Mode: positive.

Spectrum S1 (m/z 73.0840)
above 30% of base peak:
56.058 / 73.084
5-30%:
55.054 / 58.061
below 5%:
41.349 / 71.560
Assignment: The ion is C4H10N+. What was isolated is the M+1 isotope of that ion. Elutes at 428 s. Energy setting: 50.

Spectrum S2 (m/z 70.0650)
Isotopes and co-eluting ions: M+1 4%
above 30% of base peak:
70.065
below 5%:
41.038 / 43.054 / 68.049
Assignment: The ion is C4H8N+. Elutes at 426 s. Energy setting: 50.
Peak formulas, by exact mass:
- 41.038 C3H5+ loss of CH3N
- 43.054 C3H7+ loss of HCN
- 70.065 C4H8N+ (precursor)

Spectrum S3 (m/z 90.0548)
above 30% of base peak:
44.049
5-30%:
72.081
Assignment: [M+H]+ of C3H7NO2; best candidate, uncertain: Alanine, CC(N)C(=O)O. Likely class: Carboxylic acids and derivatives. Elutes at 428 s. Energy setting: 50.
Peak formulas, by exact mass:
- 44.049 C2H6N+ loss of CH2O2
Chance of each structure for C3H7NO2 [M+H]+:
- Alanine, CC(N)C(=O)O: 0.51
- Sarcosine, CNCC(=O)O: 0.13
- something else: 0.36

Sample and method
Sample origin: Escherichia coli
Instrument: Thermo Orbitrap Exploris 240
Material: culture supernatant
Treatment: untreated growth control
Strain: clinical isolate
Time: 2 h
Sample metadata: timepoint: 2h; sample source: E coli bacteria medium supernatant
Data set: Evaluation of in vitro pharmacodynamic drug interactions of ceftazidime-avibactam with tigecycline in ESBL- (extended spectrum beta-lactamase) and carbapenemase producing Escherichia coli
